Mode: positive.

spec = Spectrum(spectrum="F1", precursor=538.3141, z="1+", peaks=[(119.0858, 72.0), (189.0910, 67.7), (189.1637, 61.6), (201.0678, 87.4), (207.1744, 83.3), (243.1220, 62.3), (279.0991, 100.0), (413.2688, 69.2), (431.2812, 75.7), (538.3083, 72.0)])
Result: Candidate ion formulas, none certain: C25H49NO9P+ (100% of fragment height). The first would be C25H48NO9P as [M+H]+. Under C25H49NO9P+: assigned ions: 413.2688 C19H42O7P+, 279.0991 C11H20O6P+, 243.1220 C12H19O5+, 207.1744 C14H23O+, 201.0678 C9H14O3P+, 189.1637 C14H21+, 189.0910 C12H13O2+, 119.0858 C9H11+. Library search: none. Retention 7.4 min.

spec = Spectrum(spectrum="F2", precursor=373.1989, z="1+", peaks=[(79.0548, 4.7, "C6H7+"), (81.0706, 4.5, "C6H9+"), (91.0546, 3.6, "C7H7+"), (93.0704, 3.7, "C7H9+"), (95.0496, 3.7, "C6H7O+"), (131.0853, 3.9, "C10H11+"), (143.0857, 3.6, "C11H11+"), (315.1560, 17.1, "C17H24NaO4+ (C3H6O lost)"), (355.1898, 8.9, "C20H28NaO4+ (H2O lost)"), (373.2001, 100.0, "precursor")])
Result: Ion formula probably C20H30NaO5+. Confidence 0.65. Retention 7.5 min.

spec = Spectrum(spectrum="F3", precursor=421.1382, z="1+", peaks=[(173.0575, 5.9, "C9H10NaO2+"), (274.1176, 4.5), (302.1124, 22.5, "C15H19NaO5+•"), (343.1516, 20.1, "C18H24NaO5+ (C2H3ClO lost)"), (385.1621, 100.0, "C20H26NaO6+ (HCl lost)"), (421.1386, 90.1, "precursor")])
Result: Ion C20H27ClNaO6+, likely [M+Na]+ of C20H27ClO6; structure open. Confidence 0.86. Retention 7.6 min.
Structure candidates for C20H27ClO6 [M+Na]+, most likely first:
CC(C)C1(O)C(Cl)C2OC23C2(C)CCC4=C(COC4=O)C2CCC3(O)C1O, p=20%
CC(C)C1C(Cl)C2OC23C2(C)CC(O)C4C(=O)OCC4C2CC2OC23C1O, p=17%
CC(C)C1C(Cl)C2OC23C2(C)CC(O)C4=C(COC4=O)C2CCC3(O)C1O, p=10%
C=C1CCC(O)C2(C)C=CC(=O)C(C)C2C(O)C2(O)C(C)C(=O)OC2C1Cl, p=6%
something else, p=47%

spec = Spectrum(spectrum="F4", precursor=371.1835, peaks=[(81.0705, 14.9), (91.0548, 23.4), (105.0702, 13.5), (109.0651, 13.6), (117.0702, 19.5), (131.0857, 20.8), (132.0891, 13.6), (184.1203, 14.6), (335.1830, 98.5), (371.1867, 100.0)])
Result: By mass alone: 131.0857 C10H11+, 117.0702 C9H9+, 109.0651 C7H9O+, 105.0702 C8H9+, 91.0548 C7H7+, 81.0705 C6H9+. No formula scored well. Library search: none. Retention 7.6 min.

spec = Spectrum(spectrum="F5", precursor=299.2001, z="1+", peaks=[(81.0705, 18.0, "C6H9+"), (129.0701, 23.9, "C10H9+ (C10H18O2 lost)"), (131.0856, 20.4, "C10H11+ (C10H16O2 lost)"), (143.0856, 24.6, "C11H11+ (C9H16O2 lost)"), (145.1012, 21.5, "C11H13+ (C9H14O2 lost)"), (157.1013, 23.2, "C12H13+ (C8H14O2 lost)"), (171.1170, 22.0, "C13H15+ (C7H12O2 lost)"), (263.1255, 30.6), (281.1905, 25.8, "C20H25O+ (H2O lost)"), (299.2001, 100.0, "precursor")])
Result: Composition C20H27O2+; not identified further. Confidence 1.00. Retention 7.6 min.

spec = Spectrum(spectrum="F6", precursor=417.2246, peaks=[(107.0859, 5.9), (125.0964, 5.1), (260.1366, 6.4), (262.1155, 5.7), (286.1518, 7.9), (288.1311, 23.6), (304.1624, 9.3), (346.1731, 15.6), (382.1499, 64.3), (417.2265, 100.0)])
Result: Composition C22H34NaO6+; not identified further. A better scan would help confirm this. Retention 7.6 min.

spec = Spectrum(spectrum="F7", precursor=416.1831, z="1+", peaks=[(107.0859, 12.2, "C8H11+"), (125.0963, 11.4, "C8H13O+"), (233.1172, 8.5, "C14H17O3+ (C6H14ClNO3 lost)"), (259.1329, 14.4), (261.1121, 12.7), (285.1484, 14.2, "C18H21O3+ (C2H10ClNO3 lost)"), (287.1277, 45.7, "C17H19O4+ (C3H12ClNO2 lost)"), (303.1590, 16.3, "C18H23O4+ (C2H8ClNO2 lost)"), (345.1696, 27.7, "C17H28ClNO4+•"), (381.1464, 100.0, "C20H26ClO5+ (H2O + NH3 lost)")])
Result: Ion formula probably C20H31ClNO6+. Another ion of the same compound would help confirm this. Confidence 0.85. Retention 7.6 min.

spec = Spectrum(spectrum="F8", precursor=343.1514, z="1+", peaks=[(81.0705, 6.0, "C6H9+"), (91.0548, 5.2, "C7H7+"), (93.0704, 5.3, "C7H9+"), (119.0858, 4.9, "C9H11+"), (131.0856, 4.8, "C10H11+"), (257.1148, 34.0, "C14H18NaO3+ (C4H6O2 lost)"), (271.1307, 4.9, "C15H20NaO3+ (C3H4O2 lost)"), (299.1621, 6.6, "C17H24NaO3+ (CO2 lost)"), (325.1436, 5.1), (343.1519, 100.0, "precursor")])
Result: Ion C18H24NaO5+, likely [M+Na]+ of C18H24O5; structure open. Confidence 0.80. Retention 7.7 min.

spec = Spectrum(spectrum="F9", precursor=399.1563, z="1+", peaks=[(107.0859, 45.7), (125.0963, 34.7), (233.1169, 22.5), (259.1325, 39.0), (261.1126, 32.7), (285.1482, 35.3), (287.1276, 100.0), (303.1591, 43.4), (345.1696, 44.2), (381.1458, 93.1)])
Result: Likely calcium adduct ion: CaC17H29NO7+. Confidence 0.50. Retention 7.7 min.

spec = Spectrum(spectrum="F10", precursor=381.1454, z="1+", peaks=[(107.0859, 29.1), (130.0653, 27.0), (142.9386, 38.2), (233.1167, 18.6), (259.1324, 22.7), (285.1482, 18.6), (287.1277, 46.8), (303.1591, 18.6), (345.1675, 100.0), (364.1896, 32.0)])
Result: By mass alone: 130.0653 C9H8N+, 107.0859 C8H11+. No formula scored well. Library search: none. Retention 7.7 min.

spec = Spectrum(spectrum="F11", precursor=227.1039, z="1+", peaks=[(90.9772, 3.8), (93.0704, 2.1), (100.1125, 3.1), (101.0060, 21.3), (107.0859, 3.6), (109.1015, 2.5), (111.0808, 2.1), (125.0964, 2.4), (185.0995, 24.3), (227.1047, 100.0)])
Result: Composition C13H16NaO2+; not identified further. Another ion of the same compound would help confirm this. Retention 7.8 min.

spec = Spectrum(spectrum="F12", precursor=283.1536, z="1+", peaks=[(83.0861, 18.0, "C6H11+"), (85.0289, 21.0, "C4H5O2+ (C11H18O3 lost)"), (107.0858, 51.3, "C8H11+ (C7H12O5 lost)"), (125.0962, 100.0, "C8H13O+ (C7H10O4 lost)"), (139.0753, 15.5, "C8H11O2+ (C7H12O3 lost)"), (141.0546, 25.6, "C7H9O3+ (C8H14O2 lost)"), (149.0597, 28.4, "C9H9O2+ (C6H14O3 lost)"), (181.1222, 43.0, "C11H17O2+ (C4H6O3 lost)"), (205.1222, 23.5, "C13H17O2+ (C2H6O3 lost)"), (223.1327, 71.4, "C13H19O3+ (C2H4O2 lost)")])
Result: Ion C15H23O5+, likely [M+H]+ of C15H22O5; structure open. Confidence 0.89. Retention 7.8 min.

spec = Spectrum(spectrum="F13", precursor=500.3788, z="1+", peaks=[(81.0705, 4.3, "C6H9+"), (97.0654, 4.6, "C6H9O+"), (101.0964, 5.3, "C6H13O+"), (115.0756, 14.8, "C6H11O2+"), (117.0913, 100.0, "C6H13O2+"), (175.1330, 45.0, "C9H19O3+"), (233.1747, 19.0, "C12H25O4+"), (251.1858, 4.8, "C12H27O5+"), (291.2163, 4.8), (483.3533, 7.8, "C24H51O9+ (NH3 lost)")])
Result: [M+NH4]+ of C24H50O9, probably PPG (8), CC(O)COC(C)COC(C)COC(C)COC(C)COC(C)COC(C)COC(C)CO. Likely class: Organooxygen compounds. Confidence 0.75. Retention 7.8 min.
Structure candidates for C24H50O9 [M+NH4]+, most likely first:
PPG (8), CC(O)COC(C)COC(C)COC(C)COC(C)COC(C)COC(C)COC(C)CO, p=75%
OCCCOCCCOCCCOCCCOCCCOCCCOCCCOCCCO, p=5%
CC(O)COC(C)COC(C)COC(C)COCC(C)OCC(C)OCC(C)OCC(C)O, p=4%
something else, p=16%

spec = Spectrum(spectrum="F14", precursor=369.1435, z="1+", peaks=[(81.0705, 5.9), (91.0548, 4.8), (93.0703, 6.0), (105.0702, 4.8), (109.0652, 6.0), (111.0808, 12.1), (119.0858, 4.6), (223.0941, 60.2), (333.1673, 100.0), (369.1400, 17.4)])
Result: Losses from the precursor: HCl to 333.1673. By mass alone: 111.0808 C7H11O+, 109.0652 C7H9O+, 93.0703 C7H9+, 81.0705 C6H9+. No formula scored well. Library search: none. Retention 7.9 min.

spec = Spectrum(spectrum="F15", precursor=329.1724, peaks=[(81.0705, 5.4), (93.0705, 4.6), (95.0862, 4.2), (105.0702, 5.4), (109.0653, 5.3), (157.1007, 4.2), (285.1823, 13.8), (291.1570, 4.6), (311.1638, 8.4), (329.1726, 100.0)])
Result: Losses from the precursor: CO2 to 285.1823. By mass alone: 157.1007 C12H13+, 109.0653 C7H9O+, 105.0702 C8H9+, 95.0862 C7H11+, 93.0705 C7H9+, 81.0705 C6H9+. No formula scored well. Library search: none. Retention 8.0 min.

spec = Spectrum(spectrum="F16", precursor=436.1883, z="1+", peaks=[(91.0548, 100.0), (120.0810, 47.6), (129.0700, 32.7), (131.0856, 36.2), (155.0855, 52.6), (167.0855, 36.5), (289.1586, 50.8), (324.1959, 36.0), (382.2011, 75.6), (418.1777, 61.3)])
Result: Losses from the precursor: H2O to 418.1777. By mass alone: 155.0855 C12H11+, 131.0856 C10H11+, 129.0700 C10H9+, 120.0810 C8H10N+, 91.0548 C7H7+. Candidate ion formulas, none certain: C23H31ClNO5+ (100% of fragment height). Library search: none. Retention 8.0 min.

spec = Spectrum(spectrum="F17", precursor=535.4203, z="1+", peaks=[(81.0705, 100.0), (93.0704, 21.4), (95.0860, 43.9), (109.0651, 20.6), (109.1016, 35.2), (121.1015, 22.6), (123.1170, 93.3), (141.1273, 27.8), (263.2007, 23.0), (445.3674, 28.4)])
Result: Candidate ion formulas, none certain: C29H59O8+ (100% of fragment height). The first would be C29H58O8 as [M+H]+. Under C29H59O8+: main product ions: 445.3674 C29H49O3+, 263.2007 C17H27O2+, 141.1273 C9H17O+, 123.1170 C9H15+, 121.1015 C9H13+, 109.1016 C8H13+, 109.0651 C7H9O+, 95.0860 C7H11+, 93.0704 C7H9+, 81.0705 C6H9+. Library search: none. Retention 8.0 min.

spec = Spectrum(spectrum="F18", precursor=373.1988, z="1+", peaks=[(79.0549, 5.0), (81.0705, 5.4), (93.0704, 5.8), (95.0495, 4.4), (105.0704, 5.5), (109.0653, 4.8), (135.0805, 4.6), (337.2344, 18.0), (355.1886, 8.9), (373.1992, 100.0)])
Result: Losses from the precursor: H2O to 355.1886. By mass alone: 109.0653 C7H9O+, 105.0704 C8H9+, 95.0495 C6H7O+, 93.0704 C7H9+, 81.0705 C6H9+, 79.0549 C6H7+. No formula scored well. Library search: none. Retention 8.0 min.

spec = Spectrum(spectrum="F19", precursor=346.2040, peaks=[(110.0603, 27.9, "C6H8NO+"), (135.0805, 100.0, "C9H11O+"), (136.0839, 85.4), (158.0634, 28.7, "C7H12NOS+ (C10H20O3 lost)"), (176.0740, 89.9, "C7H14NO2S+ (C10H18O2 lost)"), (194.0846, 56.8, "C7H16NO3S+ (C10H16O lost)"), (234.1124, 29.0), (235.1158, 62.0, "C14H19OS+ (C3H13NO3 lost)"), (298.2011, 37.1, "C16H28NO4+ (CH4S lost)"), (346.2054, 46.6, "precursor")])
Result: Ion formula probably C17H32NO4S+. A better scan would help confirm this. Confidence 0.85. Retention 8.0 min.

spec = Spectrum(spectrum="F20", precursor=343.1877, z="1+", peaks=[(83.0862, 44.1, "C6H11+"), (89.0603, 11.3, "C4H9O2+"), (98.9847, 100.0, "H4O4P+"), (101.0966, 39.7, "C6H13O+"), (125.0001, 32.6, "C2H6O4P+"), (143.0105, 80.6, "C2H8O5P+"), (199.0731, 31.1, "C6H16O5P+ (C8H16O2 lost)"), (243.0993, 98.4, "C8H20O6P+ (C6H12O lost)"), (325.2155, 8.8), (343.1883, 31.1, "precursor")])
Result: Tentatively bis(2-butoxyethyl) 2-hydroxyethyl phosphate, CCCCOCCOP(=O)(OCCO)OCCOCCCC (C14H31O7P, [M+H]+). Likely class: Organic phosphoric acids and derivatives. Confidence 0.62. Retention 8.1 min.
Structure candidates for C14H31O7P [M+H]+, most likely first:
bis(2-butoxyethyl) 2-hydroxyethyl phosphate, CCCCOCCOP(=O)(OCCO)OCCOCCCC, p=62%
CCCCOCCOCCOP(=O)(O)OCCOCCCC (in silico), p=5%
something else, p=33%

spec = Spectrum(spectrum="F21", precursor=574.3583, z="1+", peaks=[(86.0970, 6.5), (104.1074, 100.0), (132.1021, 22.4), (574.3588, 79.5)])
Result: By mass alone: 132.1021 C6H14NO2+, 104.1074 C5H14NO+, 86.0970 C5H12N+. No formula scored well. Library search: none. Retention 8.1 min.

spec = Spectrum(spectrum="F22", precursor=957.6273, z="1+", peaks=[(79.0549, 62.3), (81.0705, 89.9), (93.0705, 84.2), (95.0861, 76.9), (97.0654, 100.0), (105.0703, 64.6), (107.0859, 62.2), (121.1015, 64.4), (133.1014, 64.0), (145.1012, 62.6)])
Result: By mass alone: 145.1012 C11H13+, 133.1014 C10H13+, 121.1015 C9H13+, 107.0859 C8H11+, 105.0703 C8H9+, 97.0654 C6H9O+, 95.0861 C7H11+, 93.0705 C7H9+, 81.0705 C6H9+, 79.0549 C6H7+. No formula scored well. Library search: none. Retention 8.1 min.

spec = Spectrum(spectrum="F23", precursor=243.1145, z="1+", peaks=[(109.1015, 77.0, "C8H13+ (C5H7ClO2 lost)"), (143.0259, 100.0, "C7H8ClO+ (C6H12O lost)"), (147.0804, 12.7, "C10H11O+ (C3H9ClO lost)"), (147.1168, 15.1, "C11H15+ (C2H5ClO2 lost)"), (165.0466, 15.0, "C10H10Cl+ (C3H10O2 lost)"), (169.0415, 30.2, "C9H10ClO+ (C4H10O lost)"), (171.1168, 36.0, "C13H15+ (H5ClO2 lost)"), (189.1274, 35.2, "C13H17O+ (H3ClO lost)"), (207.0934, 20.6, "C13H16Cl+ (2 H2O lost)"), (225.1042, 21.8, "C13H18ClO+ (H2O lost)")])
Result: Ion C13H20ClO2+, likely [M+H]+ of C13H19ClO2; structure open. Confidence 0.87. Retention 8.2 min.

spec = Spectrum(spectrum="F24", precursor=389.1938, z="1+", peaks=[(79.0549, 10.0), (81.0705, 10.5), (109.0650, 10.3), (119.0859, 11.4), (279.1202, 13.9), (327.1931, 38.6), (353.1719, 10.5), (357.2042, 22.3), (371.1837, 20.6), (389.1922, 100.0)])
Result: Losses from the precursor: H2O to 371.1837. Candidate ion formulas, none certain: C20H30NaO6+ (100% of fragment height). The first would be C20H30O6 as [M+Na]+. Under C20H30NaO6+: peaks explained: 371.1837 C20H28NaO5+, 327.1931 C19H28NaO3+, 279.1202 C13H20NaO5+, 119.0859 C9H11+, 109.0650 C7H9O+, 81.0705 C6H9+, 79.0549 C6H7+. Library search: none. Retention 8.2 min.

spec = Spectrum(spectrum="F25", precursor=225.1039, z="1+", peaks=[(109.1015, 100.0, "C8H13+ (C5H5ClO lost)"), (143.0259, 93.8, "C7H8ClO+ (C6H10 lost)"), (147.1169, 21.6, "C11H15+ (C2H3ClO lost)"), (156.0934, 16.8), (165.0467, 21.5, "C10H10Cl+ (C3H8O lost)"), (169.0415, 34.6, "C9H10ClO+ (C4H8 lost)"), (171.1169, 52.9, "C13H15+ (H3ClO lost)"), (189.1275, 47.9, "C13H17O+ (HCl lost)"), (207.0936, 24.7, "C13H16Cl+ (H2O lost)"), (225.1043, 34.4, "precursor")])
Result: Ion C13H18ClO+, likely [M+H]+ of C13H17ClO; structure open. Confidence 0.79. Retention 8.2 min.

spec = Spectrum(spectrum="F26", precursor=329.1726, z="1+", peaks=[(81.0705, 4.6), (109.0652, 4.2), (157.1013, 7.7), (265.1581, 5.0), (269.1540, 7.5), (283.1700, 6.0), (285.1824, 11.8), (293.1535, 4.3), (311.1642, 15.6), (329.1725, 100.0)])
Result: Losses from the precursor: CO2 to 285.1824, CH2O2 + H2O to 265.1581. By mass alone: 157.1013 C12H13+, 109.0652 C7H9O+, 81.0705 C6H9+. No formula scored well. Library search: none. Retention 8.3 min.

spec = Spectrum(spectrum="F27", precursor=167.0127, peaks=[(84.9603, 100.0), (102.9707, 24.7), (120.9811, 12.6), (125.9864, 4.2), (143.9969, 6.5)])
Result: Reads as inorganic or metal-containing ion. Confidence 0.80. Retention 8.3 min.

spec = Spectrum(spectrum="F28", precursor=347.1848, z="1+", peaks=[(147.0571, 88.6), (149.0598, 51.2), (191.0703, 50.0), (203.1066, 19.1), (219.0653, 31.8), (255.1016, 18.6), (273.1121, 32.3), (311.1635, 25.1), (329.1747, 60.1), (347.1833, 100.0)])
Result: Losses from the precursor: H2O to 329.1747, 2 H2O to 311.1635. No formula scored well. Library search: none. Retention 8.4 min.

spec = Spectrum(spectrum="F29", precursor=558.4207, z="1+", peaks=[(99.0811, 5.1, "C6H11O+"), (115.0757, 10.8, "C6H11O2+"), (117.0913, 100.0, "C6H13O2+"), (175.1330, 43.4, "C9H19O3+"), (233.1749, 17.3, "C12H25O4+"), (291.2155, 4.7), (541.3967, 4.5, "C27H57O10+ (NH3 lost)")])
Result: Tentatively PPG (9), CC(O)COC(C)COC(C)COC(C)COC(C)COC(C)COC(C)COC(C)COC(C)CO (C27H56O10, [M+NH4]+). Likely class: Organooxygen compounds. Confidence 0.67. Retention 8.4 min.
Structure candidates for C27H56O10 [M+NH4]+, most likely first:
PPG (9), CC(O)COC(C)COC(C)COC(C)COC(C)COC(C)COC(C)COC(C)COC(C)CO, p=67%
something else, p=33%

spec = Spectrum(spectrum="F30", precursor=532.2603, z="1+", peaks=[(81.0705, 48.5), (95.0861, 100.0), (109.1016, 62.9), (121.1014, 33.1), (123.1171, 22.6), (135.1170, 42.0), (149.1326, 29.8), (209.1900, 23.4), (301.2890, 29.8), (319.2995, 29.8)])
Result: By mass alone: 149.1326 C11H17+, 135.1170 C10H15+, 123.1171 C9H15+, 121.1014 C9H13+, 109.1016 C8H13+, 95.0861 C7H11+, 81.0705 C6H9+. No formula scored well. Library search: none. Retention 8.4 min.

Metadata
Source given for the study: Lingulodinium
Instrument: Q Exactive
Sample: material: seawater dissolved organic matter (PPL extracted); setting: coastal pier, red tide bloom; method: positive mode
Title: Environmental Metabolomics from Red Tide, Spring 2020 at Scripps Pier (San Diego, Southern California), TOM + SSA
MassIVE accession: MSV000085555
